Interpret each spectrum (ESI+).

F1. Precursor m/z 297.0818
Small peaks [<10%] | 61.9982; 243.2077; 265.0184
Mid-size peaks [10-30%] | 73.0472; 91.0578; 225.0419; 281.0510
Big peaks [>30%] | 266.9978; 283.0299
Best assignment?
Probably not a sample metabolite as such: iron adduct ion, FeC10H25O4S+. Estimated probability 0.68. Retention time: 2.0 min.

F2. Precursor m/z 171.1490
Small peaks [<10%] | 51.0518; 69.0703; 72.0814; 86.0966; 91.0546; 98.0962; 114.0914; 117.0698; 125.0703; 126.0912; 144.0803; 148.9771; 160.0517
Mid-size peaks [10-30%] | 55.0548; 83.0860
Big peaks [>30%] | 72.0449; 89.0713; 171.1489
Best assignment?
Likely formula C9H18N2O ([M+H]+, ion C9H19N2O+). Estimated probability 0.90. Retention time: 2.0 min.
Assigned peaks: 171.1489: C9H19N2O+ precursor | 126.0912: C7H12NO+ (loss of C2H7N) | 89.0713: C3H9N2O+ (loss of C6H10) | 83.0860: C6H11+ (loss of C3H8N2O) | 72.0814: C4H10N+ (loss of C5H9NO) | 72.0449: C3H6NO+ (loss of C6H13N) | 55.0548: C4H7+
Candidates for C9H18N2O [M+H]+, with the chance of each: 3-Cyclohexyl-1,1-dimethylurea, CN(C)C(=O)NC1CCCCC1 (0.28) | not listed (0.72)

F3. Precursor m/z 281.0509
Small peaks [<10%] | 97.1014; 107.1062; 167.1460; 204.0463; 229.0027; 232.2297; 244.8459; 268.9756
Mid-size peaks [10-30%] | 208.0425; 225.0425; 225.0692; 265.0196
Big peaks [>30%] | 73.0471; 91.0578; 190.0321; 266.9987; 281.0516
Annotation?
Reads as siloxane background ion. Estimated probability 0.95. Retention time: 2.0 min.

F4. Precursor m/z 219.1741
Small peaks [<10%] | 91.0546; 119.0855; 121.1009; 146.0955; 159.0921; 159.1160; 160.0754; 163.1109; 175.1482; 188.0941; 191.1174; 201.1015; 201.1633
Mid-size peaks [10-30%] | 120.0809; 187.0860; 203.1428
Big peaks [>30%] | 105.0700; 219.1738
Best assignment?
Losses from the precursor: H2O to 201.1633. Small ions: 121.1009 C9H13+, 119.0855 C9H11+, 105.0700 C8H9+, 91.0546 C7H7+. Retention time: 2.0 min.

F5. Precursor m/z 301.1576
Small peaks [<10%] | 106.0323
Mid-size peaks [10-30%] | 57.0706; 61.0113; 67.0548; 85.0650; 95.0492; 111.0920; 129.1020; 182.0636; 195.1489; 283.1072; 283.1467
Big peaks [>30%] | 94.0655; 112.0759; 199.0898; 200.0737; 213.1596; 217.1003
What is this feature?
Tentative composition C14H25N2O3S+. Estimated probability 0.88. Retention time: 2.0 min.
Assigned peaks: 283.1467: C14H23N2O2S+ (loss of H2O) | 217.1003: C9H17N2O2S+ (loss of C5H8O) | 213.1596: C11H21N2O2+ (loss of C3H4OS) | 200.0737: C9H14NO2S+ | 199.0898: C9H15N2OS+ | 195.1489: C11H19N2O+ | 182.0636: C9H12NOS+ | 129.1020: C6H13N2O+ | 112.0759: C6H10NO+ | 111.0920: C6H11N2+ | 106.0323: C3H8NOS+ | 95.0492: C6H7O+ | 94.0655: C6H8N+ | 85.0650: C5H9O+ | 67.0548: C5H7+ | 61.0113: C2H5S+ | 57.0706: C4H9+

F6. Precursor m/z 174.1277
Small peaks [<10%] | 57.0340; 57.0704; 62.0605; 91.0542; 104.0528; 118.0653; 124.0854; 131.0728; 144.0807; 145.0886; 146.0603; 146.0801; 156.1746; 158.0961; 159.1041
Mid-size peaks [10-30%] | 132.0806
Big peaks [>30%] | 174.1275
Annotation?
[M+H]+ of C12H15N, probably 2,2,4-Trimethyl-1,2-dihydroquinoline, CC1=CC(C)(C)Nc2ccccc21. Estimated probability 0.76. Retention time: 2.1 min.
Assigned peaks: 174.1275: C12H16N+ precursor | 159.1041: C11H13N+• | 158.0961: C11H12N+ (loss of CH4) | 145.0886: C10H11N+• | 144.0807: C10H10N+ (loss of C2H6) | 132.0806: C9H10N+ (loss of C3H6) | 118.0653: C8H8N+ (loss of C4H8) | 91.0542: C7H7+ (loss of C5H9N) | 57.0704: C4H9+
Candidates for C12H15N [M+H]+, with the chance of each: 2,2,4-Trimethyl-1,2-dihydroquinoline, CC1=CC(C)(C)Nc2ccccc21 (0.76) | not listed (0.24)

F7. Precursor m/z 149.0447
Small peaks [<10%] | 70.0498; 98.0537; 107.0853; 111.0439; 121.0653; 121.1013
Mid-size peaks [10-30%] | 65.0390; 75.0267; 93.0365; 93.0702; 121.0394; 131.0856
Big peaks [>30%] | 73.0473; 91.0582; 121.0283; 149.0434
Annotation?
Small ions: 121.0394 C6H5N2O+, 111.0439 C6H7O2+. Retention time: 2.1 min.

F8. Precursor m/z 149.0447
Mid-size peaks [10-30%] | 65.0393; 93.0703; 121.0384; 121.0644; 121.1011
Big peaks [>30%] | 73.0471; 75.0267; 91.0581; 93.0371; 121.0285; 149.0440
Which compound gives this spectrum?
No annotation. Retention time: 2.2 min.

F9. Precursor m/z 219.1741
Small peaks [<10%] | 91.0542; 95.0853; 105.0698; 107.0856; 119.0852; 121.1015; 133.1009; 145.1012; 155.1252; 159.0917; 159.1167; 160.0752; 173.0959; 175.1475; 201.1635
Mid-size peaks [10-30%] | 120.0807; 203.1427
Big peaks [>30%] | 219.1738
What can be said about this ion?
Losses from the precursor: H2O to 201.1635. Small ions: 159.1167 C12H15+, 145.1012 C11H13+, 133.1009 C10H13+, 121.1015 C9H13+, 119.0852 C9H11+, 107.0856 C8H11+, 105.0698 C8H9+, 95.0853 C7H11+, 91.0542 C7H7+. Often a marker: 91.0542 (benzyl or tropylium); isomers are possible. Retention time: 2.2 min.

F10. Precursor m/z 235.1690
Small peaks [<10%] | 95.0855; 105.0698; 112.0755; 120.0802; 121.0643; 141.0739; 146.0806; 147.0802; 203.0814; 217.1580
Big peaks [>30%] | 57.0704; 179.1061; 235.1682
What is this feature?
Losses from the precursor: H2O to 217.1580, C4H8 to 179.1061. Small ions: 147.0802 C10H11O+, 105.0698 C8H9+, 95.0855 C7H11+. Retention time: 2.2 min.

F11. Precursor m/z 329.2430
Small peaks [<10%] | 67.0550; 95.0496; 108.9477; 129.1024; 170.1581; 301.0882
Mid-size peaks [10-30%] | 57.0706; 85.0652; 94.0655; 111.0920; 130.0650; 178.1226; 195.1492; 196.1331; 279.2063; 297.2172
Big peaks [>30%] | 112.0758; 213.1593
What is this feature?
Likely formula C17H32N2O4 ([M+H]+, ion C17H33N2O4+). Estimated probability 0.85. Retention time: 2.3 min.
Assigned peaks: 297.2172: C16H29N2O3+ (loss of CH4O) | 279.2063: C16H27N2O2+ (loss of CH6O2) | 213.1593: C11H21N2O2+ | 196.1331: C11H18NO2+ | 195.1492: C11H19N2O+ | 178.1226: C11H16NO+ | 130.0650: C9H8N+ | 129.1024: C6H13N2O+ | 112.0758: C6H10NO+ | 111.0920: C6H11N2+ | 95.0496: C6H7O+ | 94.0655: C6H8N+ | 85.0652: C5H9O+ | 67.0550: C5H7+ | 57.0706: C4H9+

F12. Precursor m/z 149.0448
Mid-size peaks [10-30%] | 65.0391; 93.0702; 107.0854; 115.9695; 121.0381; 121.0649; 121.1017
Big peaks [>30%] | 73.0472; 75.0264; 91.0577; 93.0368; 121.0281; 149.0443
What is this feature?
No annotation. Retention time: 2.3 min.

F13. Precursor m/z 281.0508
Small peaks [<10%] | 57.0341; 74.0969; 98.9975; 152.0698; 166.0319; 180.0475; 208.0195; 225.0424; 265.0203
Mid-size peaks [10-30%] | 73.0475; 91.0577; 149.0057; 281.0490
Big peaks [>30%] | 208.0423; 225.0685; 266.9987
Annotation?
Reads as siloxane background ion. A better scan would help confirm this. Estimated probability 0.93. Retention time: 2.3 min.

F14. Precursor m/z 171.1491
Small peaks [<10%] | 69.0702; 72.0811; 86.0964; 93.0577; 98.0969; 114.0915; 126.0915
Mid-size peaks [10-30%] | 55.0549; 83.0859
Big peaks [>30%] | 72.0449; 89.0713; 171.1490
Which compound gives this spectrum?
Likely formula C9H18N2O ([M+H]+, ion C9H19N2O+). Estimated probability 0.90. Retention time: 2.4 min.
Assigned peaks: 171.1490: C9H19N2O+ precursor | 89.0713: C3H9N2O+ (loss of C6H10) | 83.0859: C6H11+ (loss of C3H8N2O) | 72.0449: C3H6NO+ (loss of C6H13N) | 55.0549: C4H7+
Candidates for C9H18N2O [M+H]+, with the chance of each: 3-Cyclohexyl-1,1-dimethylurea, CN(C)C(=O)NC1CCCCC1 (0.28) | not listed (0.72)

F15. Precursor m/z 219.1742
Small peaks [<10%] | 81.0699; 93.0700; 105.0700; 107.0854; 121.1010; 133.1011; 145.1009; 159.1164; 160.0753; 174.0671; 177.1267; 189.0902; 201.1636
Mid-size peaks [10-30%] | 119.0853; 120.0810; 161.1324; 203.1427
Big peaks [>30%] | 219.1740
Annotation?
Losses from the precursor: H2O to 201.1636, C3H6 to 177.1267. Small ions: 161.1324 C12H17+, 159.1164 C12H15+, 145.1009 C11H13+, 133.1011 C10H13+, 121.1010 C9H13+, 119.0853 C9H11+, 107.0854 C8H11+, 105.0700 C8H9+, 93.0700 C7H9+, 81.0699 C6H9+. Retention time: 2.4 min.

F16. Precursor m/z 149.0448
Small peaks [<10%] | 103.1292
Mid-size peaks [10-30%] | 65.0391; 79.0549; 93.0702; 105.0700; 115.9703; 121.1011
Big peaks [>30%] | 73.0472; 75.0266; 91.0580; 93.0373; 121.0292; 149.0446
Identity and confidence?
No confident match or formula. Retention time: 2.4 min.

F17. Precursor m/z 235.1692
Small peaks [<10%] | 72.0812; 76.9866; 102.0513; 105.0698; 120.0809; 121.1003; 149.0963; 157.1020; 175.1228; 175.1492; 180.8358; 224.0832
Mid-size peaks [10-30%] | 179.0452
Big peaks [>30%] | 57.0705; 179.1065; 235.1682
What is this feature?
Losses from the precursor: C4H8 to 179.1065, C2H4O2 to 175.1492. Small ions: 149.0963 C10H13O+, 105.0698 C8H9+, 72.0812 C4H10N+. Retention time: 2.4 min.

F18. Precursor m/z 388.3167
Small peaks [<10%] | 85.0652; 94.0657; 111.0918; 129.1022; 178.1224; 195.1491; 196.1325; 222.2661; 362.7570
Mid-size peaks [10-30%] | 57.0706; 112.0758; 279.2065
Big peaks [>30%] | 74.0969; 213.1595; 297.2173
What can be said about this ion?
Small ions: 112.0758 C6H10NO+, 74.0969 C4H12N+. Formula candidates: C20H42N3O4+ (59% of fragment height). Retention time: 2.4 min.

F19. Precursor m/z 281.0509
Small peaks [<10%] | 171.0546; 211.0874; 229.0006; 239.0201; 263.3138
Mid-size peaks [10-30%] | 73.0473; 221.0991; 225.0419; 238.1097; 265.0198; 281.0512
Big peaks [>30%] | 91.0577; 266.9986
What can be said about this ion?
Reads as siloxane background ion. Estimated probability 0.95. Retention time: 2.5 min.

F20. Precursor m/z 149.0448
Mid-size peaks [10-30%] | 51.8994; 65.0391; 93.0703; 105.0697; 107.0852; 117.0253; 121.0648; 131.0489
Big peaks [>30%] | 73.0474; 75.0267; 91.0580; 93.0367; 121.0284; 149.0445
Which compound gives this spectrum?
No confident match or formula. Retention time: 2.5 min.

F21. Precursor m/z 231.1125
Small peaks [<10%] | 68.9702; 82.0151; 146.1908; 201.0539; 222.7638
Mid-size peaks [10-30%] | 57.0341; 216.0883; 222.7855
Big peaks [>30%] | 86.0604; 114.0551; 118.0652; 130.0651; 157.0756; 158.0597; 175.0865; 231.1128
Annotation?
[M+H]+ of C13H14N2O2, probably N-[2-(1H-indol-3-yl)-2-oxoethyl]propanamide, CCC(=O)NCC(=O)c1c[nH]c2ccccc12. Likely class: Indoles and derivatives. Estimated probability 0.75. Retention time: 2.5 min.
Assigned peaks: 231.1128: C13H15N2O2+ precursor | 175.0865: C10H11N2O+ (piece *NCC(=O)c1c[nH]c2ccccc12) | 158.0597: C10H8NO+ (piece *CC(=O)c1c[nH]c2ccccc12) | 157.0756: C10H9N2+ (loss of C3H6O2) | 130.0651: C9H8N+ indolylmethyl (quinolinium) | 118.0652: C8H8N+ (piece *c1c[nH]c2ccccc12) | 114.0551: C5H8NO2+ (piece *C(=O)CNC(=O)CC) | 86.0604: C4H8NO+ (piece *CNC(=O)CC) | 57.0341: C3H5O+
Candidates for C13H14N2O2 [M+H]+, with the chance of each: N-[2-(1H-indol-3-yl)-2-oxoethyl]propanamide, CCC(=O)NCC(=O)c1c[nH]c2ccccc12 (0.75) | not listed (0.25)

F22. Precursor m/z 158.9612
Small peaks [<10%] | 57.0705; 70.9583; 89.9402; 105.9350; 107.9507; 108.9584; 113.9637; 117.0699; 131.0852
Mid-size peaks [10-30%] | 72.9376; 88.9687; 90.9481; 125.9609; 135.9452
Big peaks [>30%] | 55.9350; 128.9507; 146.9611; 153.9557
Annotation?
Reads as inorganic or metal-containing ion. Estimated probability 0.80. Retention time: 2.6 min.

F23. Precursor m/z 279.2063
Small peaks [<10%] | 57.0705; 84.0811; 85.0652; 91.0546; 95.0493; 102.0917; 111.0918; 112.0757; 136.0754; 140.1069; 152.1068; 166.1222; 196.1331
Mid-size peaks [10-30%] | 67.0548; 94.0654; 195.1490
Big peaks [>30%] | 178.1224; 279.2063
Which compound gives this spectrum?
Tentative composition C16H27N2O2+. Estimated probability 0.87. Retention time: 2.6 min.
Assigned peaks: 279.2063: C16H27N2O2+ precursor | 196.1331: C11H18NO2+ (loss of C5H9N) | 195.1490: C11H19N2O+ (loss of C5H8O) | 178.1224: C11H16NO+ | 152.1068: C9H14NO+ | 140.1069: C8H14NO+ | 112.0757: C6H10NO+ | 95.0493: C6H7O+ | 94.0654: C6H8N+ | 85.0652: C5H9O+ | 84.0811: C5H10N+ | 67.0548: C5H7+ | 57.0705: C4H9+

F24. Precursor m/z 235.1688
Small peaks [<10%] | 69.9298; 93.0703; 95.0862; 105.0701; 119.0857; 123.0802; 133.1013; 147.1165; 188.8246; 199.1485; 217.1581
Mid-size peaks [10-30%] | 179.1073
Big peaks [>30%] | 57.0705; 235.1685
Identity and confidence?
Likely formula C15H22O2 ([M+H]+, ion C15H23O2+). Estimated probability 0.89. Retention time: 2.6 min.
Assigned peaks: 235.1685: C15H23O2+ precursor | 217.1581: C15H21O+ (loss of H2O) | 199.1485: C15H19+ (loss of 2 H2O) | 179.1073: C11H15O2+ (loss of C4H8) | 147.1165: C11H15+ (loss of C4H8O2) | 133.1013: C10H13+ | 123.0802: C8H11O+ | 119.0857: C9H11+ | 105.0701: C8H9+ | 95.0862: C7H11+ | 93.0703: C7H9+ | 57.0705: C4H9+
Candidates for C15H22O2 [M+H]+, with the chance of each: 3,5-Ditert-butyl-4-hydroxybenzaldehyde, CC(C)(C)c1cc(C=O)cc(C(C)(C)C)c1O (0.13) | 3,5-Di-tert-butylsalicylaldehyde, CC(C)(C)c1cc(C=O)c(O)c(C(C)(C)C)c1 (0.04) | 3-[(4-tert-butylcyclohexen-1-yl)methylidene]oxolan-2-one, CC(C)(C)C1CC=C(C=C2CCOC2=O)CC1 (0.03) | not listed (0.80)

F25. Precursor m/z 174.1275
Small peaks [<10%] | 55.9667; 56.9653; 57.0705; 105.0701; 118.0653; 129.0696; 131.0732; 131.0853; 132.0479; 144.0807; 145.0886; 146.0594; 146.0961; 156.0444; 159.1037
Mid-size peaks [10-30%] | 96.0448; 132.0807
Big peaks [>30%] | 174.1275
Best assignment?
Likely formula C12H15N ([M+H]+, ion C12H16N+). Estimated probability 0.92. Retention time: 2.6 min.
Assigned peaks: 174.1275: C12H16N+ precursor | 159.1037: C11H13N+• | 146.0961: C10H12N+ (loss of C2H4) | 145.0886: C10H11N+• | 144.0807: C10H10N+ (loss of C2H6) | 132.0807: C9H10N+ (loss of C3H6) | 131.0853: C10H11+ (loss of C2H5N) | 129.0696: C10H9+ (loss of C2H7N) | 118.0653: C8H8N+ (loss of C4H8) | 105.0701: C8H9+ (loss of C4H7N) | 57.0705: C4H9+
Candidates for C12H15N [M+H]+, with the chance of each: 2,2,4-Trimethyl-1,2-dihydroquinoline, CC1=CC(C)(C)Nc2ccccc21 (0.13) | not listed (0.87)

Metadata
Source: Streptomyces sp.
Mass spectrometer: Q Exactive HF
Data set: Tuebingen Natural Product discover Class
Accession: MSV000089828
